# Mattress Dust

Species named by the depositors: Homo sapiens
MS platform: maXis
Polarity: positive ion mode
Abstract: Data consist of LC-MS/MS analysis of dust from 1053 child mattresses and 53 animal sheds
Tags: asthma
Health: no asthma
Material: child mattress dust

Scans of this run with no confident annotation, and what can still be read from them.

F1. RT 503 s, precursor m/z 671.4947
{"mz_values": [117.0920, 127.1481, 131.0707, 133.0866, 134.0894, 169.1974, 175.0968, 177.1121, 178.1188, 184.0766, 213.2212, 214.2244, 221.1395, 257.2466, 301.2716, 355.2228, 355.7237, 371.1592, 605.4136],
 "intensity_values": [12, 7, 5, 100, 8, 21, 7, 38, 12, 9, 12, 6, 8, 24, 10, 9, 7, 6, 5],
 "annotation": ["C6H13O2+", "C9H19+", "C6H11O3+", "", "", "", "C8H15O4+", "", "", "", "C14H29O+", "", "C10H21O5+", "C16H33O2+", "C18H37O3+", "C23H31O3+", "", "", ""]}
Call: Tentative composition C34H71O12+. Another ion of the same compound would help confirm this.

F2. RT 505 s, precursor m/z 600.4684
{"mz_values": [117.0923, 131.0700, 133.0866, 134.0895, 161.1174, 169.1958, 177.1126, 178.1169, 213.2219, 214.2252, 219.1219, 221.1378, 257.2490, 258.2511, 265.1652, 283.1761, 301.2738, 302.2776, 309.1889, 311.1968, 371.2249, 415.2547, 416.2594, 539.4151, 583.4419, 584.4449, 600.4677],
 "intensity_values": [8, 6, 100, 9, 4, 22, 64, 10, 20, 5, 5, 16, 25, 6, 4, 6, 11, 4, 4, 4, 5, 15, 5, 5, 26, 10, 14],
 "annotation": ["C6H13O2+", "C6H11O3+", "", "", "C8H17O3+", "C12H25+", "", "", "C14H29O+", "", "C10H19O5+", "C10H21O5+", "C16H33O2+", "", "C12H25O6+", "C12H27O7+", "C18H37O3+", "", "C14H29O7+", "C21H27O2+", "C16H35O9+", "C18H39O10+", "", "C28H59O9+ (C2H7NO lost)", "C30H63O10+ (NH3 lost)", "", "C30H66NO10+ precursor"]}
Call: Tentatively Polidocanol, CCCCCCCCCCCCOCCOCCOCCOCCOCCOCCOCCOCCOCCO or a related isomer (C30H62O10, [M+NH4]+). Class: Organooxygen compounds.
Candidates for C30H62O10 [M+NH4]+, with the chance of each: 0.58 Polidocanol, CCCCCCCCCCCCOCCOCCOCCOCCOCCOCCOCCOCCOCCO; 0.42 not listed

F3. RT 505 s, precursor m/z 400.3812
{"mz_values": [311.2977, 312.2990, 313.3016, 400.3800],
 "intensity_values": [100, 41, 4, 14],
 "annotation": ["C20H39O2+ (C4H11NO lost)", "", "", "C24H50NO3+ precursor"]}
Call: Tentatively 2-hydroxyethyl-dimethyl-(2-octadecanoyloxyethyl)azanium, CCCCCCCCCCCCCCCCCC(=O)OCC[N+](C)(C)CCO or a related isomer (C24H50NO3, [M]+).
Candidates for C24H50NO3 [M]+, with the chance of each: 0.59 2-hydroxyethyl-dimethyl-(2-octadecanoyloxyethyl)azanium, CCCCCCCCCCCCCCCCCC(=O)OCC[N+](C)(C)CCO; 0.41 not listed
